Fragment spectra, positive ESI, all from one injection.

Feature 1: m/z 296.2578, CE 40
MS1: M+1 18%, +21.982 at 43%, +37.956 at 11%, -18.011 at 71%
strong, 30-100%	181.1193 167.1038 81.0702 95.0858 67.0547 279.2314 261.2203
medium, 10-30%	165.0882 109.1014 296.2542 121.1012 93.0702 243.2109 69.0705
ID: The ion is C18H34NO2+. tR 377 s.
Peak assignments: 279.2314 = C18H31O2+ | 243.2109 = C18H27+ | 121.1012 = C9H13+ | 109.1014 = C8H13+ | 95.0858 = C7H11+ | 93.0702 = C7H9+ | 81.0702 = C6H9+ | 69.0705 = C5H9+ | 67.0547 = C5H7+

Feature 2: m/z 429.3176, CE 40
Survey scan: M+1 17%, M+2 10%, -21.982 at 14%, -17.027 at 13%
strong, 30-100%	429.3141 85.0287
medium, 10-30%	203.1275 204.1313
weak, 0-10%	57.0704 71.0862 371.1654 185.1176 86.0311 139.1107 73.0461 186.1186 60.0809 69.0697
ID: Low-mass fragments fit 85.0287 C4H5O2+, 69.0697 C5H9+, 60.0809 C3H10N+, 57.0704 C4H9+. tR 384 s.

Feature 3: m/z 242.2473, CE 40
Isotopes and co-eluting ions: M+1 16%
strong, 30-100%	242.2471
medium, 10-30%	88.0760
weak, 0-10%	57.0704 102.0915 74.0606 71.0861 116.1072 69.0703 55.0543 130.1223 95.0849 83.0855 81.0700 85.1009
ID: Tentatively Pentadecanamide, CCCCCCCCCCCCCCC(N)=O or a related isomer (C15H31NO, [M+H]+). tR 388 s.
Ranked candidates for C15H31NO [M+H]+: Pentadecanamide, CCCCCCCCCCCCCCC(N)=O, p=29% | something else, p=71%
Peak assignments: 242.2471 = precursor | 130.1223 = C7H16NO+ | 116.1072 = C6H14NO+ | 102.0915 = C5H12NO+ | 95.0849 = C7H11+ | 88.0760 = C4H10NO+ | 85.1009 = C6H13+ | 83.0855 = C6H11+ | 81.0700 = C6H9+ | 74.0606 = C3H8NO+ | 71.0861 = C5H11+ | 69.0703 = C5H9+ | 57.0704 = C4H9+ | 55.0543 = C4H7+

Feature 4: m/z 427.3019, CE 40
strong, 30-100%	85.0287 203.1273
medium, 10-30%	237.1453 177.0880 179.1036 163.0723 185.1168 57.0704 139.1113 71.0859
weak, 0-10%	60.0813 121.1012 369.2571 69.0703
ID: Low-mass fragments fit 139.1113 C9H15O+, 121.1012 C9H13+, 85.0287 C4H5O2+, 71.0859 C5H11+, 69.0703 C5H9+, 60.0813 C3H10N+, 57.0704 C4H9+. The spectrum may be mixed. tR 379 s.

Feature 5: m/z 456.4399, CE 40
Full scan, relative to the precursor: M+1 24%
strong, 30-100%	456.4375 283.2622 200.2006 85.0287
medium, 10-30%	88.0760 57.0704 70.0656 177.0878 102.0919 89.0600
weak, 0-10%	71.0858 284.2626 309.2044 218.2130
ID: Low-mass fragments fit 102.0919 C5H12NO+, 89.0600 C4H9O2+, 88.0760 C4H10NO+, 85.0287 C4H5O2+, 71.0858 C5H11+, 70.0656 C4H8N+, 57.0704 C4H9+. tR 382 s.

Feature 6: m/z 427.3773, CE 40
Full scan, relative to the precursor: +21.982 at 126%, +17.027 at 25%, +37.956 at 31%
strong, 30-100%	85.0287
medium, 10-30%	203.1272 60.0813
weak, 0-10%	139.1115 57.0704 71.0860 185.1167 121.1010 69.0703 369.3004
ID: Ion formula probably C26H51O4+. This ion alone may not settle the call. tR 377 s.
Peak assignments: 369.3004 = C22H41O4+ | 203.1272 = C10H19O4+ | 185.1167 = C10H17O3+ | 139.1115 = C9H15O+ | 121.1010 = C9H13+ | 85.0287 = C4H5O2+ | 71.0860 = C5H11+ | 69.0703 = C5H9+ | 57.0704 = C4H9+

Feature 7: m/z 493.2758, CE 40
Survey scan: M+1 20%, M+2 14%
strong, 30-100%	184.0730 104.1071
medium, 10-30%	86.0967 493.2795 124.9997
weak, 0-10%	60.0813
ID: Low-mass fragments fit 104.1071 C5H14NO+, 86.0967 C5H12N+, 60.0813 C3H10N+. tR 382 s.

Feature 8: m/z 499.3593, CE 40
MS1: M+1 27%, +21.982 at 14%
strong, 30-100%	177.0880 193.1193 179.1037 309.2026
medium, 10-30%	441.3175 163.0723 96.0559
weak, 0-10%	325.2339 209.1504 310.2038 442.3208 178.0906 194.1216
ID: Low-mass fragments fit 96.0559 C4H6N3+. Formula candidates: C24H47N6O5+, score 0.12. tR 388 s.

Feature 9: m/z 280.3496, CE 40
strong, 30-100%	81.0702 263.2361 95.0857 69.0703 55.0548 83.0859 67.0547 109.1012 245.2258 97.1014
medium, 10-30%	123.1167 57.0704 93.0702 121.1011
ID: Low-mass fragments fit 69.0703 C5H9+, 67.0547 C5H7+, 57.0704 C4H9+, 55.0548 C4H7+. The spectrum may be mixed. tR 387 s.

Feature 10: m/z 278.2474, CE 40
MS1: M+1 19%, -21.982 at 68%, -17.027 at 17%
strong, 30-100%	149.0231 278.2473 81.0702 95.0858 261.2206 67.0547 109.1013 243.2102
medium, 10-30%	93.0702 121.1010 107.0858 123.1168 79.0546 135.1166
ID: Ion formula probably C18H32NO+. May be an in-source fragment. tR 382 s.
Peak assignments: 278.2473 = precursor | 261.2206 = C18H29O+ | 243.2102 = C18H27+ | 135.1166 = C10H15+ | 123.1168 = C9H15+ | 121.1010 = C9H13+ | 109.1013 = C8H13+ | 107.0858 = C8H11+ | 95.0858 = C7H11+ | 93.0702 = C7H9+ | 81.0702 = C6H9+ | 79.0546 = C6H7+ | 67.0547 = C5H7+

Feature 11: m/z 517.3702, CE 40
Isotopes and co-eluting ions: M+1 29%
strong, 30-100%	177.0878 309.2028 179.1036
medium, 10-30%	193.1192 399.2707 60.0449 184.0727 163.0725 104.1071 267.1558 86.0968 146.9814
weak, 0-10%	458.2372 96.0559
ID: Low-mass fragments fit 104.1071 C5H14NO+, 96.0559 C4H6N3+, 86.0968 C5H12N+, 60.0449 C2H6NO+. tR 378 s.

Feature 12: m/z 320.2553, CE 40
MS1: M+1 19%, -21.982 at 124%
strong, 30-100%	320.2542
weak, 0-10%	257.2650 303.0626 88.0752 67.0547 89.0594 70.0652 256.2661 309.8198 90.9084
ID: Low-mass fragments fit 89.0594 C4H9O2+, 88.0752 C4H10NO+, 70.0652 C4H8N+, 67.0547 C5H7+. tR 380 s.

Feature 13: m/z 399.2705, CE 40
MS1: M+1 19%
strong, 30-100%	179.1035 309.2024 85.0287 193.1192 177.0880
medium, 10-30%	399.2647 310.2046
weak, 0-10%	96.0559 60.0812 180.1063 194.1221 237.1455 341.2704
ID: Low-mass fragments fit 96.0559 C4H6N3+, 85.0287 C4H5O2+, 60.0812 C3H10N+. tR 379 s.

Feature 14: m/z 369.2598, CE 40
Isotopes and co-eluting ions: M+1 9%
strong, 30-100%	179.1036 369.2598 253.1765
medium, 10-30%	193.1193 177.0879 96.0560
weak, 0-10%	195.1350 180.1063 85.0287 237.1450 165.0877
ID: Low-mass fragments fit 96.0560 C4H6N3+, 85.0287 C4H5O2+. Formula candidates: C17H33N6O3+, score 0.18. tR 379 s.

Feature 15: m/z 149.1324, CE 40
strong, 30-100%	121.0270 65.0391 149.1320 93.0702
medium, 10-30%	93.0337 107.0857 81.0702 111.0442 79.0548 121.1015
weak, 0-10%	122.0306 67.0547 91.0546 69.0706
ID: The ion is C11H17+. May be an in-source fragment. The spectrum may be mixed. tR 387 s.
Peak assignments: 149.1320 = precursor | 121.1015 = C9H13+ | 107.0857 = C8H11+ | 93.0702 = C7H9+ | 91.0546 = C7H7+ | 81.0702 = C6H9+ | 79.0548 = C6H7+ | 69.0706 = C5H9+ | 67.0547 = C5H7+ | 65.0391 = C5H5+

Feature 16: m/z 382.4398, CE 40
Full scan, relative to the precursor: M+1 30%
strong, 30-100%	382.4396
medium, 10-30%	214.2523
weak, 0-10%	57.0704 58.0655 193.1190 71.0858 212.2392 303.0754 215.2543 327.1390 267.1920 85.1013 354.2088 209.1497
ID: Ion C26H56N+, likely [M]+ of C26H56N; structure open. tR 379 s.
Ranked candidates for C26H56N [M]+: Didodecyl-dimethylammonium, CCCCCCCCCCCC[N+](C)(C)CCCCCCCCCCCC, p=30% | something else, p=70%
Peak assignments: 382.4396 = precursor | 214.2523 = C14H32N+ | 85.1013 = C6H13+ | 71.0858 = C5H11+ | 58.0655 = C3H8N+ | 57.0704 = C4H9+

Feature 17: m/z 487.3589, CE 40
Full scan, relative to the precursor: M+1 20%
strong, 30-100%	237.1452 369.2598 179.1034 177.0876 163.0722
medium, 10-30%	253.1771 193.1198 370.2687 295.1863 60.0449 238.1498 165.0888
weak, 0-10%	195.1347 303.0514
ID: Low-mass fragments fit 60.0449 C2H6NO+. tR 379 s.

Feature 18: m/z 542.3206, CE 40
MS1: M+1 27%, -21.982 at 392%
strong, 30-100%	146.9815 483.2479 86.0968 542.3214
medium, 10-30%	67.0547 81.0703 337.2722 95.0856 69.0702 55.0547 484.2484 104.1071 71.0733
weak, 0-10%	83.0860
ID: Probably LPC 18:2, C26H50NO7P, as [M+Na]+. tR 380 s.
Peak assignments: 542.3214 = precursor | 483.2479 = C23H41NaO7P+ | 337.2722 = C19H38NaO3+ | 146.9815 = C2H5NaO4P+ | 104.1071 = C5H14NO+ | 95.0856 = C7H11+ | 86.0968 = C5H12N+ | 83.0860 = C6H11+ | 81.0703 = C6H9+ | 69.0702 = C5H9+ | 67.0547 = C5H7+ | 55.0547 = C4H7+

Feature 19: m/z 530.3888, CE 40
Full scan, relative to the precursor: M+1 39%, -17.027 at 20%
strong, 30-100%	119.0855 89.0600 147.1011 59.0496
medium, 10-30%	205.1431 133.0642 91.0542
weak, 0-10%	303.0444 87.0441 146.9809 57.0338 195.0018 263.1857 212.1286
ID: Ion formula probably C25H56NO10+. tR 382 s.
Ranked candidates for C25H52O10 [M+NH4]+: CC(CO)OCC(C)OCC(C)OCC(C)OCC(C)OCC(C)OCC(C)OCCOCCO (in silico), p=9% | COCC(O)COC(C)COC(C)COC(C)COC(C)COC(C)COC(C)COC(C)CO, p=7% | something else, p=84%
Peak assignments: 263.1857 = C13H27O5+ | 212.1286 = C11H18NO3+ | 205.1431 = C10H21O4+ | 147.1011 = C7H15O3+ | 133.0642 = C9H9O+ | 119.0855 = C9H11+ | 91.0542 = C7H7+ | 89.0600 = C4H9O2+ | 87.0441 = C4H7O2+ | 59.0496 = C3H7O+ | 57.0338 = C3H5O+

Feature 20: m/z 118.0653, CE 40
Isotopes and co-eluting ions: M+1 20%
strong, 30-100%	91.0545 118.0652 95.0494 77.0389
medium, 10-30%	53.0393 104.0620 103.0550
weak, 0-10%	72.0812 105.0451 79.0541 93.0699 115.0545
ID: Ion formula probably C8H8N+. tR 386 s.
Peak assignments: 118.0652 = precursor | 91.0545 = C7H7+ | 79.0541 = C6H7+ | 77.0389 = C6H5+ | 53.0393 = C4H5+

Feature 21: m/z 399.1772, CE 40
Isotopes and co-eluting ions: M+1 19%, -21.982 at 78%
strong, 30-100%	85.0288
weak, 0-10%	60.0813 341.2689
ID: Likely Tributyl citrate, CCCCOC(=O)CC(O)(CC(=O)OCCCC)C(=O)OCCCC (C18H32O7, [M+K]+). This ion alone may not settle the call. tR 375 s.
Peak assignments: 85.0288 = C4H5O2+

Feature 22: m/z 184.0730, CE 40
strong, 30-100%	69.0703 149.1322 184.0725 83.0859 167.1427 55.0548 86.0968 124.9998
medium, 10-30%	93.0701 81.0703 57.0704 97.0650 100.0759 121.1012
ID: The ion is C5H15NO4P+. May be an in-source fragment. The spectrum may be mixed. tR 388 s.

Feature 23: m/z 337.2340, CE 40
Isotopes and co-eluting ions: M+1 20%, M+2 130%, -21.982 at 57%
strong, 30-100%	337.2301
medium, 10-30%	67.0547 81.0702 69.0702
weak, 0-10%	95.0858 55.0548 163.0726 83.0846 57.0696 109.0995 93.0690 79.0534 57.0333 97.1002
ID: Low-mass fragments fit 95.0858 C7H11+, 81.0702 C6H9+, 69.0702 C5H9+, 67.0547 C5H7+, 57.0696 C4H9+, 57.0333 C3H5O+, 55.0548 C4H7+. Formula candidates: C18H34NaO4+, score 0.19. tR 382 s.

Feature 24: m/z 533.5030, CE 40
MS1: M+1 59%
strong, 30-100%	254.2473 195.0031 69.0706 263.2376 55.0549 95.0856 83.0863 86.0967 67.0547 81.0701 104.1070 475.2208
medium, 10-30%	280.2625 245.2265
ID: Low-mass fragments fit 104.1070 C5H14NO+, 95.0856 C7H11+, 86.0967 C5H12N+, 81.0701 C6H9+, 67.0547 C5H7+. tR 387 s.

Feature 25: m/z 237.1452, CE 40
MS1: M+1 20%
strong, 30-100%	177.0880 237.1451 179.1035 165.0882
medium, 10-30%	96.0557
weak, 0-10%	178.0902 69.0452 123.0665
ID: Low-mass fragments fit 123.0665 C5H7N4+, 96.0557 C4H6N3+. Formula candidates: C10H17N6O+, score 0.37. tR 379 s.

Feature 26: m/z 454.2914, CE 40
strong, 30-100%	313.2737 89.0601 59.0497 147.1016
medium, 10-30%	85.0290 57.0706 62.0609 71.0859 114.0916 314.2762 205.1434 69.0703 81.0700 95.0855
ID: Probably LPE 16:0, C21H44NO7P, as [M+H]+. The spectrum may be mixed. tR 385 s.
Peak assignments: 313.2737 = C19H37O3+ | 205.1434 = C10H21O4+ | 147.1016 = C7H15O3+ | 114.0916 = C6H12NO+ | 95.0855 = C7H11+ | 89.0601 = C4H9O2+ | 85.0290 = C4H5O2+ | 81.0700 = C6H9+ | 71.0859 = C5H11+ | 69.0703 = C5H9+ | 62.0609 = C2H8NO+ | 59.0497 = C3H7O+ | 57.0706 = C4H9+

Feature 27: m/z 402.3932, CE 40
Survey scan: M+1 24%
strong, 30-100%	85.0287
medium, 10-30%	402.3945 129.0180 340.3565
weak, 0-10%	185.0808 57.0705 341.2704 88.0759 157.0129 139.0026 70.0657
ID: Ion formula probably C24H52NO3+. The call may need more than this one scan. tR 378 s.
Peak assignments: 402.3945 = precursor | 340.3565 = C22H46NO+ | 88.0759 = C4H10NO+ | 85.0287 = C4H5O2+ | 70.0657 = C4H8N+ | 57.0705 = C4H9+

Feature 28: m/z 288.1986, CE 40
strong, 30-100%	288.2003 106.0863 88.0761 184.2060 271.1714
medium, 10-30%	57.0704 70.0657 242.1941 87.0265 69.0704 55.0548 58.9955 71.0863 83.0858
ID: Tentatively 2-undecyl-1,3-thiazolidine-4-carboxylic Acid, CCCCCCCCCCCC1NC(C(=O)O)CS1 or a related isomer (C15H29NO2S, [M+H]+). The spectrum may be mixed. tR 377 s.
Ranked candidates for C15H29NO2S [M+H]+: 2-undecyl-1,3-thiazolidine-4-carboxylic Acid, CCCCCCCCCCCC1NC(C(=O)O)CS1, p=56% | 2-undecan-2-yl-1,3-thiazolidine-4-carboxylic acid, CCCCCCCCCC(C)C1NC(C(=O)O)CS1, p=3% | something else, p=41%
Peak assignments: 288.2003 = precursor | 242.1941 = C14H28NS+ | 184.2060 = C12H26N+ | 106.0863 = C4H12NO2+ | 88.0761 = C4H10NO+ | 87.0265 = C4H7S+ | 83.0858 = C6H11+ | 71.0863 = C5H11+ | 70.0657 = C4H8N+ | 69.0704 = C5H9+ | 58.9955 = C2H3S+ | 57.0704 = C4H9+ | 55.0548 = C4H7+

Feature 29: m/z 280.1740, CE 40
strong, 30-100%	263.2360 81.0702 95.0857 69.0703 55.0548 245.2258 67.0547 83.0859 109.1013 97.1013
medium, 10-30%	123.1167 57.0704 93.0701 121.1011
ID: Low-mass fragments fit 123.1167 C9H15+, 121.1011 C9H13+, 109.1013 C8H13+, 97.1013 C7H13+, 95.0857 C7H11+, 93.0701 C7H9+, 83.0859 C6H11+, 81.0702 C6H9+, 69.0703 C5H9+, 67.0547 C5H7+, 57.0704 C4H9+, 55.0548 C4H7+. The spectrum may be mixed. tR 388 s.

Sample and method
Source: Homo sapiens
Acquired on: Thermo Q Exactive HF-X Orbitrap
Strain: SNU-668 Erastin-resistant
Method: positive ion mode
Material: gastric cancer cells
Genotype: non-targeting control shRNA
Run details: sample source: NC2
Study: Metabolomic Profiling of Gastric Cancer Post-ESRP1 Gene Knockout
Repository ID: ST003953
